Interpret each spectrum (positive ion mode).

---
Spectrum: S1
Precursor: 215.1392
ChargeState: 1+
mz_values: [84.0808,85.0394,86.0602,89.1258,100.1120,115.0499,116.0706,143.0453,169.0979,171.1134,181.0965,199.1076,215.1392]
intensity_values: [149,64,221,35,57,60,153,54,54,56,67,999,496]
annotation: ["C5H10N+","C3H5N2O+","C4H8NO+",null,"C6H14N+","C4H7N2O2+","C5H10NO2+ (loss of C5H9NO)","C5H7N2O3+ (loss of C5H12)","C8H13N2O2+ (loss of C2H6O)","C8H15N2O2+ (loss of C2H4O)","C9H13N2O2+ (loss of CH6O)","C9H15N2O3+ (loss of CH4)","C10H19N2O3+ precursor"]
-> Ion formula probably C10H19N2O3+. RT 318 s.

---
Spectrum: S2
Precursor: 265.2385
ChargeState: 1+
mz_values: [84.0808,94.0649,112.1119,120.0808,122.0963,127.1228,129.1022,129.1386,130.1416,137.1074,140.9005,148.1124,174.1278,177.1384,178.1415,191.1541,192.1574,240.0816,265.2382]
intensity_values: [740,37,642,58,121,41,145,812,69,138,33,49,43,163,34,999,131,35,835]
annotation: ["C5H10N+",null,"C7H14N+","C8H10N+","C8H12N+","C7H15N2+",null,"C7H17N2+",null,"C8H13N2+",null,"C10H14N+",null,"C11H17N2+ (loss of C4H12N2)",null,"C12H19N2+ (loss of C3H10N2)",null,null,"C15H29N4+ precursor"]
-> Ion C15H29N4+, likely [M+H]+ of C15H28N4; structure open. RT 453 s.
Chance of each structure for C15H28N4 [M+H]+: NCCCNCCCCNCCCc1cccnc1 (in silico): 0.17; not listed: 0.83

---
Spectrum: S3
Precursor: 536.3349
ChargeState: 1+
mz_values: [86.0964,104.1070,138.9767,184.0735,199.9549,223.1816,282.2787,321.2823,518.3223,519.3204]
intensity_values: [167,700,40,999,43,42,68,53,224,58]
annotation: ["C5H12N+","C5H14NO+",null,"C5H15NO4P+",null,null,"C18H36NO+",null,"C26H49NO7P+ (loss of H2O)",null]
-> Tentatively the lipid LPC 18:2;O (C26H50NO8P, [M+H]+). RT 317 s.

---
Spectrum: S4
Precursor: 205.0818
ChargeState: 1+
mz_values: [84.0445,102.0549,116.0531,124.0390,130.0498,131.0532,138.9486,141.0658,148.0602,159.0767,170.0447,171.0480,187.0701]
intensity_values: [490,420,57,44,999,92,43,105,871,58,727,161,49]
annotation: ["C4H6NO+","C4H8NO2+",null,"C6H6NO2+ (loss of CH7NO3)","C5H8NO3+ (loss of C2H5NO2)",null,null,"C6H9N2O2+ (loss of CH2O2 + H2O)","C5H10NO4+ (loss of C2H3NO)","C6H11N2O3+ (loss of CH2O2)","C7H8NO4+ (loss of H2O + NH3)",null,null]
-> [M+H]+ of C7H12N2O5; probably glycyl-glutamate, NCC(=O)NC(CCC(=O)O)C(=O)O or a near isomer. RT 335 s.
Chance of each structure for C7H12N2O5 [M+H]+: glycyl-glutamate, NCC(=O)NC(CCC(=O)O)C(=O)O: 0.74; not listed: 0.26

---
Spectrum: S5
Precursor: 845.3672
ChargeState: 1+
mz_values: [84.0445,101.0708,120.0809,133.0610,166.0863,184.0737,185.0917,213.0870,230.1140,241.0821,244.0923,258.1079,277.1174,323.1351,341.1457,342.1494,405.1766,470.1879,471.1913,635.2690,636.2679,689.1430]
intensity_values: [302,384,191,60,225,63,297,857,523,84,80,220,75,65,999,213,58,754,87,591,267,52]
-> Fragments with one fitting formula: 166.0863 C9H12NO2+, 120.0809 C8H10N+, 101.0708 C4H9N2O+, 84.0445 C4H6NO+. Formula: undetermined. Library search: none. RT 310 s.

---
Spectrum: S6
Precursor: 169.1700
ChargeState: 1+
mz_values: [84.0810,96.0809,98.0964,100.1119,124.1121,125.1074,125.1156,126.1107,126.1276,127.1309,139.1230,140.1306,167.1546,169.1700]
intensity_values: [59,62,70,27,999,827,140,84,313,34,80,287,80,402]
annotation: ["C5H10N+ (loss of C5H11N)","C6H10N+ (loss of C4H11N)","C6H12N+ (loss of C4H9N)",null,"C8H14N+ (loss of C2H7N)","C7H13N2+ (loss of C3H8)",null,null,"C8H16N+ (loss of C2H5N)",null,"C8H15N2+ (loss of C2H6)",null,null,"C10H21N2+ precursor"]
-> Ion C10H21N2+, likely [M+H]+ of C10H20N2; structure open. RT 480 s.

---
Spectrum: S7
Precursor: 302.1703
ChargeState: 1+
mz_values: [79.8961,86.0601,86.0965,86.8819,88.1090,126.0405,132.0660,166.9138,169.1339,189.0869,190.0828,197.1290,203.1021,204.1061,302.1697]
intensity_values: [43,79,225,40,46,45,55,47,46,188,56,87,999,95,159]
annotation: [null,"C4H8NO+","C5H12N+",null,null,"C2H8NO5+","C5H10NO3+",null,"C9H17N2O+","C7H13N2O4+","C6H12N3O4+","C10H17N2O2+","C8H15N2O4+ (loss of C5H9NO)",null,"C13H24N3O5+ precursor"]
-> Ion C13H24N3O5+, likely [M+H]+ of C13H23N3O5; structure open. A better scan would help confirm this. RT 329 s.
Chance of each structure for C13H23N3O5 [M+H]+: CCC(C)C(N)C(=O)NCC(=O)N1CC(O)CC1C(=O)O (in silico): 0.06; CC(C)CC(N)C(=O)NCC(=O)N1CC(O)CC1C(=O)O (in silico): 0.06; not listed: 0.88

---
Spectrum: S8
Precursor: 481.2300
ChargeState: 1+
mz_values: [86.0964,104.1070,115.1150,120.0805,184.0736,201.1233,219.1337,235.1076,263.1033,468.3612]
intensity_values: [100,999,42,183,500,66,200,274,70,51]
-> Fragments with one fitting formula: 120.0805 C8H10N+, 104.1070 C5H14NO+, 86.0964 C5H12N+. Formula: undetermined. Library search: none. RT 310 s.

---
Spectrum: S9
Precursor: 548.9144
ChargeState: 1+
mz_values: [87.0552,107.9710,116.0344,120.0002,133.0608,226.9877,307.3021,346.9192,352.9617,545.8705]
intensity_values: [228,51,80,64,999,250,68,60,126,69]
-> Fragments with one fitting formula: 116.0344 C4H6NO3+, 87.0552 C3H7N2O+. Formula: undetermined. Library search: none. RT 315 s.

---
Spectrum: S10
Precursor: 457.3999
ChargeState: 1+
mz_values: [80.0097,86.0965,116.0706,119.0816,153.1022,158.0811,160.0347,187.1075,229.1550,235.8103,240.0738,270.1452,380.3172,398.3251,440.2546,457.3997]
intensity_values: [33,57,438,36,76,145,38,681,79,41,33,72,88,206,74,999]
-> Tentative formulas, best first: C26H53N2O4+ (score 0.70, explains 67%). If right, neutral C26H52N2O4, [M+H]+. Assuming C26H53N2O4+: fragments: 398.3251 C23H44NO4+, 229.1550 C11H21N2O3+, 187.1075 C8H15N2O3+, 158.0811 C7H12NO3+, 153.1022 C8H13N2O+, 119.0816 C4H11N2O2+, 116.0706 C5H10NO2+, 86.0965 C5H12N+. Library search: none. RT 321 s.

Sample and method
Source: Homo sapiens
Instrument: Q Exactive
This injection: method: HILIC positive DDA Q Exactive; material: sputum; clinical group: cystic fibrosis; extract: methanol, then water/methanol 4:1; treatment: tobramycin
Dataset: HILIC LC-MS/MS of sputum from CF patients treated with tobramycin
Tags: Cystic fibrosis, HILIC, Sputum
Repository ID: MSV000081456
